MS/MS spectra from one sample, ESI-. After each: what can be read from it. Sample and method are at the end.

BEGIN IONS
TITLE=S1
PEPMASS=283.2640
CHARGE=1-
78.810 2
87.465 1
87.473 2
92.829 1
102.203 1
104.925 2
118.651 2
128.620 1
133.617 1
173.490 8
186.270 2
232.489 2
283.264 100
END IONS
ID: Best ion formula, uncertain: C18H35O2-. A better scan would help confirm this. Retention time: 8.6 min. Collision energy 30.

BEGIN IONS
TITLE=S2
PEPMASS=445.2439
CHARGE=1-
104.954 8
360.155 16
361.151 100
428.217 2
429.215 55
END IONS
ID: Ranked ion formulas (unconfirmed): C23H33N4O5-, score 0.24. Retention time: 8.6 min. Collision energy 30.

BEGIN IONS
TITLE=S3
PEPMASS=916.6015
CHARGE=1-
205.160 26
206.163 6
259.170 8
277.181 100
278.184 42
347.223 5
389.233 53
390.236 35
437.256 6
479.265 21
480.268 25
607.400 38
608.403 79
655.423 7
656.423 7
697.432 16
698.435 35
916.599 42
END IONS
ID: Tentatively CC(C)(C)c1cc(CCC(=O)OCC(CO)(COC(=O)CCc2cc(C(C)(C)C)c(O)c(C(C)(C)C)c2)COC(=O)CCc2cc(C(C)(C)C)c(O)c(C(C)(C)C)c2)cc(C(C)(C)C)c1O (C56H84O10, [M-H]-). Likely class: Benzene and substituted derivatives. What was isolated is the M+1 isotope of that ion. Retention time: 8.6 min. Collision energy 30.

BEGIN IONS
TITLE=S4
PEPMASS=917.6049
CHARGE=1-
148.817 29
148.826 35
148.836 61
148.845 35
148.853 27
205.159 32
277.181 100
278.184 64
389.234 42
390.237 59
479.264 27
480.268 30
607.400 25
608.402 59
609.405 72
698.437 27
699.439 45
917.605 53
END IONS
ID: Best ion formula, uncertain: C56H83O10-. What was isolated is the M+2 isotope of that ion. Retention time: 8.6 min. Collision energy 30.

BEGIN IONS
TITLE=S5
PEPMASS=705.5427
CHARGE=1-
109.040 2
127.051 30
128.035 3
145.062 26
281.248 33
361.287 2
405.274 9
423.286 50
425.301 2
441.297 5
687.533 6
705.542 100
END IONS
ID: Best ion formula, uncertain: C41H73N2O7-. Likely class: Carboxylic acids and derivatives. Retention time: 8.6 min. Collision energy 30.
Annotated peaks: 109.040: C5H5N2O-; 127.051: C5H7N2O2-; 128.035: C5H6NO3-; 145.062: C5H9N2O3-; 281.248: C18H33O2-; 405.274: C23H37N2O4-; 423.286: C23H39N2O5-; 441.297: C23H41N2O6-; 687.533: C41H71N2O6-; 705.542: C41H73N2O7- (precursor)

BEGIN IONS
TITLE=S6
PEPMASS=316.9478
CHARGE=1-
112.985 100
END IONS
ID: Reads as salt cluster ion (C5HO6F6Na2-). A better scan would help confirm this. Retention time: 8.7 min. Collision energy 30.

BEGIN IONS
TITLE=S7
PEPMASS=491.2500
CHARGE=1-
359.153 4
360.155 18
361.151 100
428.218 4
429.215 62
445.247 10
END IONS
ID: Ranked ion formulas (unconfirmed): C24H35N4O7-, score 0.16. Retention time: 8.7 min. Collision energy 30.

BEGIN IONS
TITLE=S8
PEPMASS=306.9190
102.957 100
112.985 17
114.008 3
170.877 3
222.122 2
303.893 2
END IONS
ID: Likely inorganic or metal-containing ion. Retention time: 8.7 min. Collision energy 30.

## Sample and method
Organism: Helicoverpa armigera
MS platform: Thermo Fusion Tribrid Orbitrap
Preparation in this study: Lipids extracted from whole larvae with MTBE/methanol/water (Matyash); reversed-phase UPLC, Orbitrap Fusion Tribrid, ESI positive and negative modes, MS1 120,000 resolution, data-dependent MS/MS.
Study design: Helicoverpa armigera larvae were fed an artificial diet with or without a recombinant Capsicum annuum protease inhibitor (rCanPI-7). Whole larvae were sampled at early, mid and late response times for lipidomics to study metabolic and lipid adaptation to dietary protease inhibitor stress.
Method: negative mode
Time: early response (0.5-6 h)
Material: whole larvae
Medium: artificial diet
Treatment: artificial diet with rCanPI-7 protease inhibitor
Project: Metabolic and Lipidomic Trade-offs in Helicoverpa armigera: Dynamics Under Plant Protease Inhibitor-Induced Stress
